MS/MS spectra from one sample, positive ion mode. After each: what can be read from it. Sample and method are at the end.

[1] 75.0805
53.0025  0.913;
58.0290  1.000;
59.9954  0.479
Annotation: Best ion formula, uncertain: C4H11O+. It comes off at 1171 s.

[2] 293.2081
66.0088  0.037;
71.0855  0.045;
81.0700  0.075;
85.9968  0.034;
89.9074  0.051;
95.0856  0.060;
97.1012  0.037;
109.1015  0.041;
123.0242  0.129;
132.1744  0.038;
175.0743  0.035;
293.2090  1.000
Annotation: Best ion formula, uncertain: C16H30NaO3+. This ion alone may not settle the call. (p = 0.57). It comes off at 1173 s.
Peak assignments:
- 293.2090 = precursor
- 109.1015 = C8H13+
- 97.1012 = C7H13+
- 95.0856 = C7H11+
- 81.0700 = C6H9+
- 71.0855 = C5H11+

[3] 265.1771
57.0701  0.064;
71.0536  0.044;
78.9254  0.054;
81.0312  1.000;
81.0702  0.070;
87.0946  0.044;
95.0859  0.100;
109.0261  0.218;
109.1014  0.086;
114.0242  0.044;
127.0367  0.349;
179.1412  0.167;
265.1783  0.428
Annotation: By mass alone: 109.1014 C8H13+, 95.0859 C7H11+, 81.0702 C6H9+, 57.0701 C4H9+. No formula scored well. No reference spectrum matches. It comes off at 1174 s.

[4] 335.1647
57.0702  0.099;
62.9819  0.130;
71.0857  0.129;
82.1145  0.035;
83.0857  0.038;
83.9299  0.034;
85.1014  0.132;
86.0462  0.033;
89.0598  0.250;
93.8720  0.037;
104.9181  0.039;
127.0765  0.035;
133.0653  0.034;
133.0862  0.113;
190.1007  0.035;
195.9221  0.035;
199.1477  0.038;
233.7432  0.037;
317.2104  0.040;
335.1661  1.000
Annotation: [M+Na]+ of C17H28O3S; a weak lead is 4-undecylbenzenesulfonic acid, CCCCCCCCCCCc1ccc(S(=O)(=O)O)cc1 or something close to it. (p = 0.50). It comes off at 1175 s.
Possible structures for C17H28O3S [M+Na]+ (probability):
- 50% 4-undecylbenzenesulfonic acid, CCCCCCCCCCCc1ccc(S(=O)(=O)O)cc1
- 50% something else
Peak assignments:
- 335.1661 = precursor
- 199.1477 = C15H19+
- 133.0653 = C9H9O+
- 127.0765 = C7H11O2+
- 85.1014 = C6H13+
- 83.0857 = C6H11+
- 71.0857 = C5H11+
- 57.0702 = C4H9+

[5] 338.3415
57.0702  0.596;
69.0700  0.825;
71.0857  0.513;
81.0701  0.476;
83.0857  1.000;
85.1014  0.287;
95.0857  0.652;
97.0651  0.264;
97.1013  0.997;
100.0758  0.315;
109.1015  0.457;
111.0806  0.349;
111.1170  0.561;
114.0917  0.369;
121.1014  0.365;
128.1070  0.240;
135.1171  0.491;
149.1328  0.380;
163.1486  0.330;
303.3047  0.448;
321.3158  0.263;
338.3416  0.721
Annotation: C22H44NO+; most likely C22H43NO as [M+H]+. No structure assigned. (p = 0.95). It comes off at 1176 s.
Peak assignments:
- 338.3416 = precursor
- 321.3158 = C22H41O+ (loss of NH3)
- 303.3047 = C22H39+ (loss of H2O + NH3)
- 163.1486 = C12H19+
- 149.1328 = C11H17+
- 135.1171 = C10H15+
- 128.1070 = C7H14NO+
- 121.1014 = C9H13+
- 114.0917 = C6H12NO+
- 111.1170 = C8H15+
- 111.0806 = C7H11O+
- 109.1015 = C8H13+
- 100.0758 = C5H10NO+
- 97.1013 = C7H13+
- 97.0651 = C6H9O+
- 95.0857 = C7H11+
- 85.1014 = C6H13+
- 83.0857 = C6H11+
- 81.0701 = C6H9+
- 71.0857 = C5H11+
- 69.0700 = C5H9+
- 57.0702 = C4H9+

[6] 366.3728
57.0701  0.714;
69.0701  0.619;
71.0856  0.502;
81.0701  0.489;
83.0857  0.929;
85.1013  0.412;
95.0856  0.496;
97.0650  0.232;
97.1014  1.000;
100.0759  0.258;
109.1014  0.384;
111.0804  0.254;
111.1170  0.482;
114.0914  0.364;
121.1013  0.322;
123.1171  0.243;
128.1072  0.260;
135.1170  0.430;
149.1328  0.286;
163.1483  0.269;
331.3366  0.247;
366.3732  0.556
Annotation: C24H48NO+; most likely C24H47NO as [M+H]+. No structure assigned. (p = 0.95). It comes off at 1176 s.
Peak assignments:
- 366.3732 = precursor
- 331.3366 = C24H43+ (loss of H2O + NH3)
- 163.1483 = C12H19+
- 149.1328 = C11H17+
- 135.1170 = C10H15+
- 128.1072 = C7H14NO+
- 123.1171 = C9H15+
- 121.1013 = C9H13+
- 114.0914 = C6H12NO+
- 111.1170 = C8H15+
- 111.0804 = C7H11O+
- 109.1014 = C8H13+
- 100.0759 = C5H10NO+
- 97.1014 = C7H13+
- 97.0650 = C6H9O+
- 95.0856 = C7H11+
- 85.1013 = C6H13+
- 83.0857 = C6H11+
- 81.0701 = C6H9+
- 71.0856 = C5H11+
- 69.0701 = C5H9+
- 57.0701 = C4H9+

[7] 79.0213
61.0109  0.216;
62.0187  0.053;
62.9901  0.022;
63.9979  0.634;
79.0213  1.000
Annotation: Dimethyl sulfoxide, C[S+](C)[O-]; C2H6OS, [M+H]+. No standard was run. (p = 0.90). It comes off at 1179 s.
Possible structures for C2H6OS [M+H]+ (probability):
- 90% Dimethyl sulfoxide, C[S+](C)[O-]
- 10% something else
Peak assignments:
- 79.0213 = precursor
- 61.0109 = C2H5S+ (loss of H2O)

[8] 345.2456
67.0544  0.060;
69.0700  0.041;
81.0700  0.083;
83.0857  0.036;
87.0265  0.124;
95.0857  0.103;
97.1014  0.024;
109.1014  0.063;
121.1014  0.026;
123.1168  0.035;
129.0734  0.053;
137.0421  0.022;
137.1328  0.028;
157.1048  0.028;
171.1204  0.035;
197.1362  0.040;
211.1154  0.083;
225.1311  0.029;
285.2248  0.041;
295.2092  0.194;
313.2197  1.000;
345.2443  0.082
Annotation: Neutral losses: CH4O to 313.2197. By mass alone: 109.1014 C8H13+, 95.0857 C7H11+, 81.0700 C6H9+, 67.0544 C5H7+. Tentative formulas, best first: C19H37O3S+ (score 0.36, explains 92%). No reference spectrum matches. It comes off at 1179 s.

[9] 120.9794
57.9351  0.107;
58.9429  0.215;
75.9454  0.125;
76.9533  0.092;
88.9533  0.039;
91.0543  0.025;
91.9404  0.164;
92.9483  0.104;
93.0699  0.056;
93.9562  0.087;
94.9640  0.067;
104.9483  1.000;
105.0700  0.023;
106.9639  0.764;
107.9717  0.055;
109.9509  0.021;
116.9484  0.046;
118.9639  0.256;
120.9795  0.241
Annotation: Reads as inorganic or metal-containing ion. (p = 0.80). It comes off at 1180 s.

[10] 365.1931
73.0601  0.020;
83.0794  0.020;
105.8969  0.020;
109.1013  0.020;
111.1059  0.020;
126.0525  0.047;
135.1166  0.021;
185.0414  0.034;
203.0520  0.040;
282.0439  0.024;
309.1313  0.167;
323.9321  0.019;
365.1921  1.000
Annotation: Best ion formula, uncertain: C18H30NaO6+. (p = 0.61). It comes off at 1183 s.
Possible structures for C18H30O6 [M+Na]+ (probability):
- 13% tributyl (Z)-prop-1-ene-1,2,3-tricarboxylate, CCCCOC(=O)C=C(CC(=O)OCCCC)C(=O)OCCCC
- 7% tris(2-methylpropyl) (E)-prop-1-ene-1,2,3-tricarboxylate, CC(C)COC(=O)C=C(CC(=O)OCC(C)C)C(=O)OCC(C)C
- 80% something else
Peak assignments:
- 365.1921 = precursor
- 309.1313 = C14H22NaO6+ (loss of C4H8)
- 203.0520 = C6H12NaO6+
- 185.0414 = C6H10NaO5+
- 135.1166 = C10H15+
- 109.1013 = C8H13+

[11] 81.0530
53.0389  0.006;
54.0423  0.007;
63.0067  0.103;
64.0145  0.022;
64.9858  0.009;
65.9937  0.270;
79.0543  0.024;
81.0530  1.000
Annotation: Best ion formula, uncertain: C5H6N+. What was isolated is the M+1 isotope of that ion. It comes off at 1184 s.

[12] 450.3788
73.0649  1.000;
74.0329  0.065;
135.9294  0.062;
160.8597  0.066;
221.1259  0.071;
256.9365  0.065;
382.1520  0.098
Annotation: Best ion formula, uncertain: C24H52NO6+. (p = 0.51). It comes off at 1184 s.
Peak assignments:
- 73.0649 = C4H9O+

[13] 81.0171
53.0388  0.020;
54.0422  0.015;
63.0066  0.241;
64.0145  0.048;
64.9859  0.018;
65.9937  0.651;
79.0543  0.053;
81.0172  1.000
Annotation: Neutral losses: H2O to 63.0066. No formula scored well. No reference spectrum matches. It comes off at 1184 s.

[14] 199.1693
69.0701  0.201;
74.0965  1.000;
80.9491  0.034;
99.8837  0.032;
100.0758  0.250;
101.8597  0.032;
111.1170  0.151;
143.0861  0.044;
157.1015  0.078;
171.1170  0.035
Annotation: The ion is C12H23O2+. It comes off at 1185 s.

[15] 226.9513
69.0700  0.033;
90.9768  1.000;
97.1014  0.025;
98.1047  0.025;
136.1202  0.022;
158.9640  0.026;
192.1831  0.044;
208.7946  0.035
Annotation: Likely salt cluster ion: C3HO4F3Na3+. (p = 0.97). It comes off at 1187 s.

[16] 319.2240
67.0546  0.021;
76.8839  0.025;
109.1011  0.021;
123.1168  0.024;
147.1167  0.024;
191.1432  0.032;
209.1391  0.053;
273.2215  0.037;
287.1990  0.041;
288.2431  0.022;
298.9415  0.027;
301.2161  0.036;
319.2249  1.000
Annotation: Best ion formula, uncertain: C18H32NaO3+. A better scan would help confirm this. It comes off at 1188 s.

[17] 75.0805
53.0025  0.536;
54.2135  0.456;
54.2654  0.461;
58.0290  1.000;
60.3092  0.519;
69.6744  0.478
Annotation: C4H11O+; most likely C4H10O as [M+H]+. No structure assigned. It comes off at 1188 s.

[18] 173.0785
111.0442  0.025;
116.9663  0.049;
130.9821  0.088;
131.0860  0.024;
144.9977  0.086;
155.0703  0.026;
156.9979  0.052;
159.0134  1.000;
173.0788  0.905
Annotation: Best ion formula, uncertain: C6H14NaO4+. This ion alone may not settle the call. It comes off at 1189 s.

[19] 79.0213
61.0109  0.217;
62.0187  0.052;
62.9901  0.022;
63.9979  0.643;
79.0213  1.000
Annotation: Dimethyl sulfoxide, C[S+](C)[O-]; C2H6OS, [M+H]+. No standard was run. (p = 0.90). It comes off at 1190 s.
Possible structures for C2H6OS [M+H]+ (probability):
- 90% Dimethyl sulfoxide, C[S+](C)[O-]
- 10% something else
Peak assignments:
- 79.0213 = precursor
- 61.0109 = C2H5S+ (loss of H2O)

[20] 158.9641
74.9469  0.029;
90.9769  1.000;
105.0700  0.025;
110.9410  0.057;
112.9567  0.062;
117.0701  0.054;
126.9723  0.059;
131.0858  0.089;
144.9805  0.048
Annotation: Reads as inorganic or metal-containing ion. (p = 0.80). It comes off at 1190 s.

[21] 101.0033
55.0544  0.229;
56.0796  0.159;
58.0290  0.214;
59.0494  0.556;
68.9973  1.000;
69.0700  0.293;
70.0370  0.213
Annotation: The ion is C2H6NaOS+. This ion alone may not settle the call. It comes off at 1193 s.

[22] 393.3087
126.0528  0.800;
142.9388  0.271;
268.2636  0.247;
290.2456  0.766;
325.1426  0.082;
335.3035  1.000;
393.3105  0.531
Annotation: [M+Na]+ of C21H42N2O3; probably Myristamidopropyl betaine, CCCCCCCCCCCCCC(=O)NCCC[N+](C)(C)CC(=O)[O-] or a near isomer. (p = 0.74). It comes off at 1194 s.
Possible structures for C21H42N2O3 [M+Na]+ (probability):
- 74% Myristamidopropyl betaine, CCCCCCCCCCCCCC(=O)NCCC[N+](C)(C)CC(=O)[O-]
- 26% something else
Peak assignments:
- 393.3105 = precursor
- 335.3035 = C19H40N2NaO+ (loss of C2H2O2)
- 290.2456 = C17H33NNaO+
- 268.2636 = C17H34NO+
- 126.0528 = C4H9NNaO2+

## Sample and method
Mass spectrometer: Q Exactive HF
Extract: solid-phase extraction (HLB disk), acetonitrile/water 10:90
Method: LC-HRMS Q Exactive HF, positive mode
Setting: river, Luxembourg monitoring
Material: river surface water
Title: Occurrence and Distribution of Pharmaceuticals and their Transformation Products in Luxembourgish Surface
